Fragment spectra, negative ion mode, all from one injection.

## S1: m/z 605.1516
Dominant, >50% at m/z 85.030 [C4H5O2-], 191.020 [C6H7O7-].
Intermediate, 10-50% at m/z 57.035 [C3H5O-], 59.014 [C2H3O2-], 71.014 [C3H3O2-], 75.009 [C2H3O3-], 129.020 [C5H5O4-], 147.030 [C5H7O5-], 163.040 [C9H7O3-], 165.041 [C5H9O6-], 267.068, 397.114 [C18H21O10-], 473.167.
Minor, <10% at m/z 55.019, 72.993, 87.009 [C3H3O3-], 89.025, 99.009, 103.004, 111.009, 113.025 [C5H5O3-], 119.050 [C8H7O-], 134.038, 149.061 [C9H9O2-], 160.017, 161.024 [C9H5O3-], 173.008, 179.108 [C11H15O2-], 193.050, 235.063, 249.062 [C9H13O8-], 337.057 [C15H13O9-], 429.177, 441.103, 459.114 [C19H23O13-], 474.173.
What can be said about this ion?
Best ion formula, uncertain: C28H29O15-. CE 27.5.

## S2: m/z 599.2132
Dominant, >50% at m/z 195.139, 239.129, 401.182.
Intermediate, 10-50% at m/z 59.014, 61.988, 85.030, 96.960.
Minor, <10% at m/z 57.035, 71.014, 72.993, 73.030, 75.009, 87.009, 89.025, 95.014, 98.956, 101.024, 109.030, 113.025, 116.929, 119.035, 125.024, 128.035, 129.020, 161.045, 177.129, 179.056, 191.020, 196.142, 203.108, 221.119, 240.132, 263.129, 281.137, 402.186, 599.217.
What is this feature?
By mass alone: 113.025 C5H5O3-, 85.030 C4H5O2-, 71.014 C3H3O2-, 59.014 C2H3O2-. Candidate ion formulas, none certain: C23H39N2O14S- (score 0.09, explains 91%). CE 27.5.

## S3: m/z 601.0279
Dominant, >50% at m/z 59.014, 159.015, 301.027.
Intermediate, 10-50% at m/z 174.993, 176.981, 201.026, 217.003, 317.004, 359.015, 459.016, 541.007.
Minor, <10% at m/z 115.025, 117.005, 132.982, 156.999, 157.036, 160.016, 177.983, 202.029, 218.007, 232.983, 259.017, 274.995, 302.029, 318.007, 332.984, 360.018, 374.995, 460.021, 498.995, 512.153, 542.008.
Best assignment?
Losses from the precursor: C2H4O2 to 541.007. By mass alone: 59.014 C2H3O2-. CE 27.5.

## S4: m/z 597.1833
Dominant, >50% at m/z 357.098 [C19H17O7-], 387.109 [C20H19O8-].
Intermediate, 10-50% at m/z 85.030 [C4H5O2-], 96.960, 123.045 [C7H7O2-], 125.024 [C6H5O3-], 139.040 [C7H7O3-], 167.035 [C8H7O4-], 209.046 [C10H9O5-], 239.057 [C11H11O6-], 315.088 [C17H15O6-], 417.119 [C21H21O9-], 477.140 [C23H25O11-], 597.183 [precursor].
Minor, <10% at m/z 59.014 [C2H3O2-], 61.988, 71.014 [C3H3O2-], 81.035 [C5H5O-], 83.014 [C4H3O2-], 93.035 [C6H5O-], 95.050 [C6H7O-], 119.050 [C8H7O-], 121.029 [C7H5O2-], 137.061 [C8H9O2-], 163.040 [C9H7O3-], 165.055 [C9H9O3-], 179.035 [C9H7O4-], 189.057 [C11H9O3-], 197.046 [C9H9O5-], 327.087 [C18H15O6-], 345.098 [C18H17O7-], 358.103, 388.109, 459.131 [C23H23O10-], 489.149, 579.155.
What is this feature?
[M-H]- of C27H34O15; best candidate, uncertain: Phloretin + C-Hex, C-Hex, O=C(CCc1ccc(O)cc1)c1c(O)c(C2OC(CO)C(O)C(O)C2O)c(O)c(C2OC(CO)C(O)C(O)C2O)c1O. CE 27.5.
Chance of each structure for C27H34O15 [M-H]-: Phloretin + C-Hex, C-Hex, O=C(CCc1ccc(O)cc1)c1c(O)c(C2OC(CO)C(O)C(O)C2O)c(O)c(C2OC(CO)C(O)C(O)C2O)c1O 0.53; other 0.47

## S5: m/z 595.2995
Dominant, >50% at m/z 535.276 [C25H43O12- (C2H4O2 lost)].
Intermediate, 10-50% at m/z 59.014 [C2H3O2-], 71.014 [C3H3O2-], 85.030 [C4H5O2-], 101.025 [C4H5O3-], 113.025 [C5H5O3-], 191.020 [C6H7O7-], 285.039, 286.040, 536.279, 577.148, 595.296 [precursor].
Minor, <10% at m/z 55.019, 57.034 [C3H5O-], 61.988, 73.030 [C3H5O2-], 75.009, 83.014, 87.009, 89.025 [C3H5O3-], 96.960, 99.009 [C4H3O3-], 129.020, 161.046 [C6H9O5-], 209.031, 227.035 [C13H7O4-], 255.030, 256.034, 257.037, 284.033, 287.048, 299.057, 355.072, 373.223 [C19H33O7-], 433.135, 491.108.
Identity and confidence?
C27H47O14-; most likely C25H44O12 as [M+CH3COO]-. No structure assigned. CE 27.5.

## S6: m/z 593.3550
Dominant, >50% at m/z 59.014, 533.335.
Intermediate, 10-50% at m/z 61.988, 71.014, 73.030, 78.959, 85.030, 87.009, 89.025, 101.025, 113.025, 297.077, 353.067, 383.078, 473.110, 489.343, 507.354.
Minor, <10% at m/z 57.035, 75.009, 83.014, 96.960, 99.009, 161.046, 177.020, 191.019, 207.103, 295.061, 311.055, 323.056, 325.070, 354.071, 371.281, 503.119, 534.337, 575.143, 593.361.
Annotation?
Losses from the precursor: C2H4O2 to 533.335, C3H2O3 to 507.354. By mass alone: 161.046 C6H9O5-, 113.025 C5H5O3-, 101.025 C4H5O3-, 99.009 C4H3O3-, 89.025 C3H5O3-, 87.009 C3H3O3-, 85.030 C4H5O2-, 83.014 C4H3O2-, 75.009 C2H3O3-, 73.030 C3H5O2-, 71.014 C3H3O2-, 59.014 C2H3O2-, 57.035 C3H5O-. CE 27.5.

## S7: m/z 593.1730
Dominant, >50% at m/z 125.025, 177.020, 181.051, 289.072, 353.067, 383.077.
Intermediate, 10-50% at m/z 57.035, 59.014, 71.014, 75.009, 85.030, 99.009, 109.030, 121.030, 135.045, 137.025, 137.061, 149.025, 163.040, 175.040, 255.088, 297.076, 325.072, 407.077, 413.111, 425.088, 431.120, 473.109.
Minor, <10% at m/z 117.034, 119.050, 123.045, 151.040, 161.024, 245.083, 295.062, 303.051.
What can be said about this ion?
Losses from the precursor: C6H10O5 to 431.120, C6H12O6 to 413.111. By mass alone: 151.040 C8H7O3-, 137.061 C8H9O2-, 125.025 C6H5O3-, 123.045 C7H7O2-, 119.050 C8H7O-, 117.034 C8H5O-, 109.030 C6H5O2-, 99.009 C4H3O3-, 85.030 C4H5O2-, 75.009 C2H3O3-, 71.014 C3H3O2-, 59.014 C2H3O2-, 57.035 C3H5O-. CE 27.5.

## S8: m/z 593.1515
Dominant, >50% at m/z 575.141 [C27H27O14- (H2O lost)].
Intermediate, 10-50% at m/z 283.062 [C16H11O5-], 295.062 [C17H11O5-], 297.077 [C17H13O5-], 353.067 [C19H13O7-], 369.061, 473.111 [C23H21O11-], 489.104 [C23H21O12-], 576.145.
Minor, <10% at m/z 117.035 [C8H5O-], 135.045, 161.024 [C9H5O3-], 177.019, 189.019, 191.036, 203.034, 207.029, 251.071, 267.065, 282.053, 296.067, 307.061, 309.076, 311.057 [C17H11O6-], 323.056 [C18H11O6-], 325.073 [C18H13O6-], 337.071, 351.052 [C19H11O7-], 383.077 [C20H15O8-], 399.071, 455.100, 471.092, 487.087, 490.109, 557.132, 593.150 [precursor].
Annotation?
Tentatively Vicenin 2, O=c1cc(-c2ccc(O)cc2)oc2c(C3OC(CO)C(O)C(O)C3O)c(O)c(C3OC(CO)C(O)C(O)C3O)c(O)c12 or a related isomer (C27H30O15, [M-H]-). CE 27.5.

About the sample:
Organism listed for the study: Rhynchosia volubilis
Mass spectrometer: Q Exactive
Title: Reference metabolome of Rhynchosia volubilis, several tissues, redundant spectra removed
